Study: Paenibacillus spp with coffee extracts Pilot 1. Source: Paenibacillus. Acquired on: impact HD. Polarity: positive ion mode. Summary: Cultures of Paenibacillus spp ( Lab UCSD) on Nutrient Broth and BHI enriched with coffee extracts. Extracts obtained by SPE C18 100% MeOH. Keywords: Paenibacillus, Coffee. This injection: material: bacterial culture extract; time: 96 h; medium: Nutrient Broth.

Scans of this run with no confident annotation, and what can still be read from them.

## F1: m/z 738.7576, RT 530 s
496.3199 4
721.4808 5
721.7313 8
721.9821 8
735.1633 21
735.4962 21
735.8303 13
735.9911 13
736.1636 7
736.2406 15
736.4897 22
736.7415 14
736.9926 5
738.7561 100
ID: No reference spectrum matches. No confident formula. Losses from the precursor: NH3 to 721.7313.

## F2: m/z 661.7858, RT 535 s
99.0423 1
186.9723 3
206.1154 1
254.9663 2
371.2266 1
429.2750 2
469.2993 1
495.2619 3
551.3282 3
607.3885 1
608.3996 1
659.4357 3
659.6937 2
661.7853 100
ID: Reads as inorganic or metal-containing ion. A better scan would help confirm this. Estimated probability 0.78.

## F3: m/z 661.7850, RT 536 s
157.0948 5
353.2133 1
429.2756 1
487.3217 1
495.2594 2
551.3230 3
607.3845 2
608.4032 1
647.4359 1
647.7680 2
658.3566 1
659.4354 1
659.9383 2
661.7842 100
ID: Reads as inorganic or metal-containing ion. A better scan would help confirm this. Estimated probability 0.78.

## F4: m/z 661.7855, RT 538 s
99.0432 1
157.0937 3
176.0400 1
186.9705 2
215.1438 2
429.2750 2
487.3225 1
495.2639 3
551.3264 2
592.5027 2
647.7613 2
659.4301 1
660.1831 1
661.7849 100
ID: Reads as inorganic or metal-containing ion. A better scan would help confirm this. Estimated probability 0.78.

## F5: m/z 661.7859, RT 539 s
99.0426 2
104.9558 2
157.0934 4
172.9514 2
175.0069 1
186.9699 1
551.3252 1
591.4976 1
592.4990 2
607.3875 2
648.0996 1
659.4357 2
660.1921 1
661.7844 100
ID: Reads as inorganic or metal-containing ion. A better scan would help confirm this. Estimated probability 0.78.

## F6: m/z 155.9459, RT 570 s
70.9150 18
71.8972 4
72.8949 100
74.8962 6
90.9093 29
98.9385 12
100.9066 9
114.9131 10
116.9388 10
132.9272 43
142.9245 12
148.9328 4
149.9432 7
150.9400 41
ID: Reads as inorganic or metal-containing ion. Estimated probability 0.80.

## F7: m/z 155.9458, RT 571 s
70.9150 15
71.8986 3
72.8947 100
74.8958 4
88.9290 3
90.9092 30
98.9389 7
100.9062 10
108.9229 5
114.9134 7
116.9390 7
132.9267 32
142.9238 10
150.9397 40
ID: Reads as inorganic or metal-containing ion. Estimated probability 0.80.

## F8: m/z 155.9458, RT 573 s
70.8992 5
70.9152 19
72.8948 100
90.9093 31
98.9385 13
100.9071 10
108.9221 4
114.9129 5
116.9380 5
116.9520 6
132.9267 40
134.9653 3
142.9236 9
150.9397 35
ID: Reads as inorganic or metal-containing ion. Estimated probability 0.80.
